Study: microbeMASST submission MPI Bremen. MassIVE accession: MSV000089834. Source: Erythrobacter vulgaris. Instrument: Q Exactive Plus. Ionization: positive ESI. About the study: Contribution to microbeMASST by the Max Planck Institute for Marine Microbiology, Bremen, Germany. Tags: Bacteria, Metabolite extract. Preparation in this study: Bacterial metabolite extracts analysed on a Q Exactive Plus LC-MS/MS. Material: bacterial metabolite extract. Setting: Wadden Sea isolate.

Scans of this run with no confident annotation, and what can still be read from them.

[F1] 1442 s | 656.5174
60.0448 (53)(C2H6NO+)  62.8916 (44)  69.0703 (44)(C5H9+)  70.0654 (239)(C4H8N+)  71.0689 (57)  74.0968 (69)(C4H12N+)  81.0701 (53)(C6H9+)  84.0809 (61)(C5H10N+)  95.0858 (78)(C7H11+)  106.0498 (313)(C3H8NO3+)  115.0865 (999)(C5H11N2O+)  116.0900 (330)  117.0741 (52)  117.0926 (56)  129.1017 (87)(C6H13N2O+)  145.0601 (405)(C5H9N2O3+)  194.0881 (58)  237.2200 (191)(C16H29O+)  249.7410 (45)  266.2463 (330)(C17H32NO+)  294.2423 (379)(C18H32NO2+)  312.2531 (94)(C18H34NO3+)  366.3171 (58)  381.2745 (170)(C21H37N2O4+)  397.3398 (61)  398.3440 (69)  399.2841 (102)(C21H39N2O5+)  464.7915 (47)  555.3951 (213)
-> Likely formula C36H66N2O7 ([M+NH4]+, ion C36H70N3O7+). Class: Carboxylic acids and derivatives. Estimated probability 0.93.
Possible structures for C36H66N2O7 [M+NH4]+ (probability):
- CC(C)CCCCCCCC=CCCC(=O)OC(CCCCCCCCCCC(C)C)CC(=O)NCC(=O)NC(CO)C(=O)O: 21%
- CCCCCC=CCCCCCCCC(=O)OC(CCCCCCCC)CCCCCCC(=O)NCC(=O)NC(CO)C(=O)O: 5%
- CCCCCC=CCCCCCCCC(=O)OC(CCCCCCC)CCCCCCCC(=O)NCC(=O)NC(CO)C(=O)O (in silico): 3%
- not listed: 71%

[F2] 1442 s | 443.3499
57.0704 (82)(C4H9+)  67.0900 (217)  95.0855 (120)(C7H11+)  102.0154 (60)  107.0852 (70)(C8H11+)  109.1012 (83)(C8H13+)  123.1167 (209)(C9H15+)  133.1007 (104)(C10H13+)  133.8915 (62)  135.1168 (56)(C10H15+)  137.1313 (94)(C10H17+)  146.9802 (55)  149.0954 (65)(C10H13O+)  197.9091 (56)  211.1484 (86)(C16H19+)  257.1900 (79)(C18H25O+)  289.2147 (999)(C19H29O2+)  353.6752 (592)  354.1777 (85)  407.3276 (329)  425.3391 (350)(C29H45O2+)
-> Likely formula C29H46O3 ([M+H]+, ion C29H47O3+). Estimated probability 0.83.
Possible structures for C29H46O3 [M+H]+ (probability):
- CC1(CO)CCC2(C)CCC3C(=CC(=O)C4C3(C)CCC3C(C)(C)C(O)CCC34C)C2C1: 10%
- not listed: 90%

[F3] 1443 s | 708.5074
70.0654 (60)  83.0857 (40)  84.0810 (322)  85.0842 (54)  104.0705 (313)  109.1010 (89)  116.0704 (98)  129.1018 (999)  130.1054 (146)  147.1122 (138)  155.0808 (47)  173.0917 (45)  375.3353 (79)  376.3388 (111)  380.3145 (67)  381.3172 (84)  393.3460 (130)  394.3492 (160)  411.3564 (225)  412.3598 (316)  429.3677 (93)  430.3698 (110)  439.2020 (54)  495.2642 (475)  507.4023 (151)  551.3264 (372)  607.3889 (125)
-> Small ions: 147.1122 C6H15N2O2+, 129.1018 C6H13N2O+, 116.0704 C5H10NO2+, 109.1010 C8H13+, 104.0705 C4H10NO2+, 84.0810 C5H10N+, 70.0654 C4H8N+. Possible markers: 84.0810 (lysine or pipecolate immonium). No confident formula. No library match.
